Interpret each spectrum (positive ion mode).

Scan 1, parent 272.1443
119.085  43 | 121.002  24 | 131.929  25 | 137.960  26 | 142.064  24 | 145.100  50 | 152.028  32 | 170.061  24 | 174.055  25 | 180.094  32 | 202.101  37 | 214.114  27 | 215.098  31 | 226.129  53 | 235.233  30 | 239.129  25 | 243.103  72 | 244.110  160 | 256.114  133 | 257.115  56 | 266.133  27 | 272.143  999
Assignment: Ion formula C20H18N+; adduct and structure open. This scan alone may not settle the call. tR 4.2 min.

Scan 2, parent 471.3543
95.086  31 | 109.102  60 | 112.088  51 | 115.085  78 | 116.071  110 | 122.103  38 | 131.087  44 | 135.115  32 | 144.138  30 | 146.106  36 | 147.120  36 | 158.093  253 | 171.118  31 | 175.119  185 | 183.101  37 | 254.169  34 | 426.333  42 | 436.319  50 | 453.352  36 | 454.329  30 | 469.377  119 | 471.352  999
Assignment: Ion formula probably C24H47N4O5+. This scan alone may not settle the call. (p = 0.74). tR 4.5 min.
Peaks: 95.086 = C7H11+; 109.102 = C8H13+; 112.088 = C5H10N3+; 115.085 = C5H11N2O+; 116.071 = C5H10NO2+; 131.087 = C10H11+; 135.115 = C10H15+; 144.138 = C8H18NO+; 158.093 = C6H12N3O2+; 171.118 = C13H15+; 175.119 = C6H15N4O2+; 183.101 = C10H15O3+; 254.169 = C9H24N3O5+; 426.333 = C23H44N3O4+; 436.319 = C24H42N3O4+; 454.329 = C24H44N3O5+; 471.352 = C24H47N4O5+ (precursor)

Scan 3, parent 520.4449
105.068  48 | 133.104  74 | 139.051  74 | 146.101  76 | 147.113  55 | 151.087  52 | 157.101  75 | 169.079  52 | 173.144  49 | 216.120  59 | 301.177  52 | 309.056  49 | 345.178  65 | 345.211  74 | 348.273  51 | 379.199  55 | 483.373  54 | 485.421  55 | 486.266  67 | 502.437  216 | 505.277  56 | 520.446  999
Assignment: Ion formula probably C31H58N3O3+. This scan alone may not settle the call. tR 4.5 min.

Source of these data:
Organism: Mus musculus
Instrument: impact
Study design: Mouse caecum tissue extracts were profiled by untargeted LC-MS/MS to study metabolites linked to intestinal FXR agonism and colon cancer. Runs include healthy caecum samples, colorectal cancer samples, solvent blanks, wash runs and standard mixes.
Health: healthy
Method: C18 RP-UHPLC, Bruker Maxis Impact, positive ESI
Material: caecum tissue
Extract: methanol-water (1:1)
Title: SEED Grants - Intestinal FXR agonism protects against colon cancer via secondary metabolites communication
Tags: SEED Grants, Mouse, GNPS, Metabolomics
